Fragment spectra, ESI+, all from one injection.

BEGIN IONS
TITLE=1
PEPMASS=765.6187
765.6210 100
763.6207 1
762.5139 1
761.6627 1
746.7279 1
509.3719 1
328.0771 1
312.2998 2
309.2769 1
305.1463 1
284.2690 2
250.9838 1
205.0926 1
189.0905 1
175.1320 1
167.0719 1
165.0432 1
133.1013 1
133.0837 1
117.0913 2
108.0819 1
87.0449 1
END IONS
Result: Ion formula probably C44H86NaO8+. Another ion of the same compound would help confirm this. RT = 9.1 min

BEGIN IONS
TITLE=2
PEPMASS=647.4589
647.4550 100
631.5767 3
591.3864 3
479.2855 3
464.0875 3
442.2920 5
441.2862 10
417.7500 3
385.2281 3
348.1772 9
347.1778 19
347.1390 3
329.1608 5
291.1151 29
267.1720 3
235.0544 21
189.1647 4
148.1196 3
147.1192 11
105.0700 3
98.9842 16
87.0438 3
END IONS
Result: Ion formula C42H64O3P+; adduct and structure open. A better scan would help confirm this. RT = 9.0 min

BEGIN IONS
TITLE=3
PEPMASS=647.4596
647.4582 100 C42H64O3P+ (precursor)
603.5386 2
591.3868 2
441.2861 6
403.2391 5 C24H36O3P+
385.2238 3
348.1802 4
347.1788 18
293.1241 2
292.1120 2
291.1171 11 C23H15+
291.0008 1
235.0508 9 C12H12O3P+
217.0440 1
215.1850 2
189.1604 3
161.1281 2
159.0263 2
147.1186 7
133.1007 3 C10H13+
98.9839 2
85.0994 2
END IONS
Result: C42H64O3P+; most likely C42H63O3P as [M+H]+. No structure assigned. Likely class: Benzene and substituted derivatives. A better scan would help confirm this. RT = 9.0 min.
Structure candidates for C42H63O3P [M+H]+, most likely first: Irgafos 168, CC(C)(C)c1ccc(OP(Oc2ccc(C(C)(C)C)cc2C(C)(C)C)Oc2ccc(C(C)(C)C)cc2C(C)(C)C)c(C(C)(C)C)c1: 30%; tris(3,5-ditert-butylphenyl) phosphite, CC(C)(C)c1cc(OP(Oc2cc(C(C)(C)C)cc(C(C)(C)C)c2)Oc2cc(C(C)(C)C)cc(C(C)(C)C)c2)cc(C(C)(C)C)c1: 6%; none of these: 64%

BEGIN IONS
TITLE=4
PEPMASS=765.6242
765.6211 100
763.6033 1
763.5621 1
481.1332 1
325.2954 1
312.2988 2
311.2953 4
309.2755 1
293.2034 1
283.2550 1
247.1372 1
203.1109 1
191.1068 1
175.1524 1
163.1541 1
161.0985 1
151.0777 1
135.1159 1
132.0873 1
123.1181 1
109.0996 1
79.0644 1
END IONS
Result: No formula scored well. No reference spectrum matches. RT = 9.1 min

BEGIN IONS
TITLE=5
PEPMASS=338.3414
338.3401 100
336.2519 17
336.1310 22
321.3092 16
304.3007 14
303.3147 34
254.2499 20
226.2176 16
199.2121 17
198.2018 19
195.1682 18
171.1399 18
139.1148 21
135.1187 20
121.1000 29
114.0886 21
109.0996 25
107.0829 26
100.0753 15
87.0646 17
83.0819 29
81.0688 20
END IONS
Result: Ion formula probably C22H44NO+. Much of the strong signal is not assigned to this ion. RT = 8.7 min

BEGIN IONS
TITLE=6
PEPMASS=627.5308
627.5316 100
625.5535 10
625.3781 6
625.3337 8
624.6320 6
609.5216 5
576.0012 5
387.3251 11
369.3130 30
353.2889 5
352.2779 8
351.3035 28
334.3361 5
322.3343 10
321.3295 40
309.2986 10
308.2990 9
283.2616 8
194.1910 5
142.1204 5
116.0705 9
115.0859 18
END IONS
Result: Losses from the precursor: H2O to 609.5216. No formula scored well. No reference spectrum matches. RT = 8.7 min

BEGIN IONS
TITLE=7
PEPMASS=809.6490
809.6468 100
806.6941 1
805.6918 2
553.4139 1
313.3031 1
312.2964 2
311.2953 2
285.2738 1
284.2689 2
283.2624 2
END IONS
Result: Ion formula probably C46H90NaO9+. Another ion of the same compound would help confirm this. RT = 8.7 min

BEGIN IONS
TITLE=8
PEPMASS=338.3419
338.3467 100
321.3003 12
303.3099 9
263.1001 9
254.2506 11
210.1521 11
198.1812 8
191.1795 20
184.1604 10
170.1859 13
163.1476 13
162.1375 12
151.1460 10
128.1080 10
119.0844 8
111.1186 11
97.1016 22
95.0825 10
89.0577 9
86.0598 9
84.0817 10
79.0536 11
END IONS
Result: Tentative formulas, best first: C22H44NO+ 0.34. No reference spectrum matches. RT = 9.2 min

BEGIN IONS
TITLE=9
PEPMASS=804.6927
804.6920 46 C46H94NO9+ (precursor)
793.0648 2
750.6017 1
553.4067 3
525.3892 3
371.2554 1
329.1619 2
318.7144 1
312.2982 22
312.0499 2
311.2957 100 C20H39O2+
311.2490 2
285.2632 4
284.2693 23
283.2645 92 C18H35O2+
233.1697 3
204.1533 1
198.1605 2
178.1231 2
117.0916 3
97.1026 2
89.0628 1
END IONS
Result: Likely CCCCCCCCCCCCCCCCCC(=O)OCCOCCOCCOCCOCCOCCOC(=O)CCCCCCCCCCCCCCC or a close isomer (C46H90O9, [M+NH4]+). RT = 8.7 min.
Structure candidates for C46H90O9 [M+NH4]+, most likely first: CCCCCCCCCCCCCCCCCC(=O)OCCOCCOCCOCCOCCOCCOC(=O)CCCCCCCCCCCCCCC: 72%; none of these: 28%

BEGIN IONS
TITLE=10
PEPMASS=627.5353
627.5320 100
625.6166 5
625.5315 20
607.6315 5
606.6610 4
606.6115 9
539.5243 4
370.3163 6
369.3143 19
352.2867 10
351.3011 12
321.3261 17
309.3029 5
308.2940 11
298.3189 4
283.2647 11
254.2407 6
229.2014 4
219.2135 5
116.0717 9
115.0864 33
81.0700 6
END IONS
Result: No formula scored well. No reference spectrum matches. RT = 8.8 min

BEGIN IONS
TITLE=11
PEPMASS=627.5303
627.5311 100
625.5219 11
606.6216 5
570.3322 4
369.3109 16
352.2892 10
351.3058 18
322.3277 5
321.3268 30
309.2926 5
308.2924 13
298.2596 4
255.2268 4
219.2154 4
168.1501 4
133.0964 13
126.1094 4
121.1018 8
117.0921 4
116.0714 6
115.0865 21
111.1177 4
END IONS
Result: No formula scored well. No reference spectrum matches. RT = 8.7 min

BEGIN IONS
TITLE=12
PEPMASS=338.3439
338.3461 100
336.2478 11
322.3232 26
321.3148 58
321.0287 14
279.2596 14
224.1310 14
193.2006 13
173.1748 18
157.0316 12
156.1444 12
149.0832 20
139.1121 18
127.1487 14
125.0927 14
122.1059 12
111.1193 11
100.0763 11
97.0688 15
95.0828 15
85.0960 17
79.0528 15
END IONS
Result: Tentative formulas, best first: C22H44NO+ 0.49. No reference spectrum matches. RT = 8.6 min

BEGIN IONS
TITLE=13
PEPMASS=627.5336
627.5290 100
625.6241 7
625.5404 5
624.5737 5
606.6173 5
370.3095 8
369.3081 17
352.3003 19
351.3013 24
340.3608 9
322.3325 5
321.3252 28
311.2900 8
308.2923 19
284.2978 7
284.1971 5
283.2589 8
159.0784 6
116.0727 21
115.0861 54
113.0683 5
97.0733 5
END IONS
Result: No formula scored well. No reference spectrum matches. RT = 8.8 min

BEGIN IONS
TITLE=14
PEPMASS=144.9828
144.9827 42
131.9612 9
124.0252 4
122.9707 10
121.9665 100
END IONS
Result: Reads as inorganic or metal-containing ion. RT = 9.3 min

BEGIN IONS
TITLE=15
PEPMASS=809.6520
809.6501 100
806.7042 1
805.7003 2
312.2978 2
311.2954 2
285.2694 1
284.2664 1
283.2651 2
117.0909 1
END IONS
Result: Ion formula probably C46H90NaO9+. Another ion of the same compound would help confirm this. RT = 8.6 min

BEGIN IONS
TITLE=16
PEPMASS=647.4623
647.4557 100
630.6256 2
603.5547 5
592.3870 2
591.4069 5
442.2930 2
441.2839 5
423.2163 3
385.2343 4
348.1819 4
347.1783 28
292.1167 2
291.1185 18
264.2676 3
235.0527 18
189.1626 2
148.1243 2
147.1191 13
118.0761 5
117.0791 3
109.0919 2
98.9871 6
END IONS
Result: Ion formula probably C42H64O3P+. A better scan would help confirm this. RT = 9.0 min

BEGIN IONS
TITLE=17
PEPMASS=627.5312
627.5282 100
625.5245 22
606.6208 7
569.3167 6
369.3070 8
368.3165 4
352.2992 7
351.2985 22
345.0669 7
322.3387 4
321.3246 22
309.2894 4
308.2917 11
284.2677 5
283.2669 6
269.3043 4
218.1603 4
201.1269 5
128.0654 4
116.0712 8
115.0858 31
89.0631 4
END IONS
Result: No formula scored well. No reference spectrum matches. RT = 8.8 min

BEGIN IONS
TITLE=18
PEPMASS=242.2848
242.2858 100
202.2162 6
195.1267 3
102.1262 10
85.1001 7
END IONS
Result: Ion formula C16H36N+; adduct and structure open. A better scan would help confirm this. RT = 9.0 min

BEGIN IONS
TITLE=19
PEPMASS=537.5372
537.5353 41 C34H69N2O2+ (precursor)
535.4652 2
411.6722 1
310.3063 2
308.2988 1
301.3148 1
300.3073 9
299.3070 70 C18H39N2O+
284.2879 3
283.2819 24
282.2805 100 C18H36NO+
281.2963 32 C18H37N2+
256.2343 2
254.2591 2
207.2100 1
201.1637 1
185.1399 1
123.1178 2
121.1254 2
121.0989 1
95.0863 4 C7H11+
89.0551 1
END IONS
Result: Tentatively N-[2-(hexadecanoylamino)ethyl]hexadecanamide, CCCCCCCCCCCCCCCC(=O)NCCNC(=O)CCCCCCCCCCCCCCC or a related isomer (C34H68N2O2, [M+H]+). Likely class: Fatty Acyls. RT = 9.3 min.
Structure candidates for C34H68N2O2 [M+H]+, most likely first: N-[2-(hexadecanoylamino)ethyl]hexadecanamide, CCCCCCCCCCCCCCCC(=O)NCCNC(=O)CCCCCCCCCCCCCCC: 67%; none of these: 33%

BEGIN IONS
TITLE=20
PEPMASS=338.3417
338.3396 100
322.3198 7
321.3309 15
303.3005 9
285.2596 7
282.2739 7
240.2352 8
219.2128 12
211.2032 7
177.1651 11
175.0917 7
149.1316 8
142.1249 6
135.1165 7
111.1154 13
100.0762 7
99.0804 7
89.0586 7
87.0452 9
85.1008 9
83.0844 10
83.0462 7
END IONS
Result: Ion formula probably C22H44NO+. RT = 9.2 min

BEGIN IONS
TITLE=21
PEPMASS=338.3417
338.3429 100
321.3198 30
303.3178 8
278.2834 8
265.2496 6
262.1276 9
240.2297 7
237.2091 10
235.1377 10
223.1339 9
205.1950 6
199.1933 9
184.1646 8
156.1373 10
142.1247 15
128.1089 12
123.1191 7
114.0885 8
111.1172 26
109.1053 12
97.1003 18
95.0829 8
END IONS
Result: Ion formula C22H44NO+; adduct and structure open. RT = 9.2 min

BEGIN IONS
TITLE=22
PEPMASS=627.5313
627.5333 100 C36H71N2O6+ (precursor)
625.5328 14
625.3791 5
624.6495 9
624.5388 7
609.5161 8 C36H69N2O5+ (H2O lost)
472.8964 5
387.3203 10 C21H43N2O4+
369.3125 20 C21H41N2O3+
352.3105 5
352.2763 5
351.2991 15 C21H39N2O2+
321.3272 33 C21H41N2+
310.2874 8
308.2998 9
135.1254 6
116.0715 26
115.0872 63 C5H11N2O+
114.0528 5
97.0996 5
87.0490 6
83.0830 6
END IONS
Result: Ion formula probably C36H71N2O6+. RT = 8.6 min

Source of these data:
Instrument: maXis
Study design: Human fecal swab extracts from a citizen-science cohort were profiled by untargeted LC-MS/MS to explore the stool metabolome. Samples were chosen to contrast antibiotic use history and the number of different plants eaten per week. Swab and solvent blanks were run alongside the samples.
Run details: run type: blank
Dataset: AMG 500 09202016
Keywords: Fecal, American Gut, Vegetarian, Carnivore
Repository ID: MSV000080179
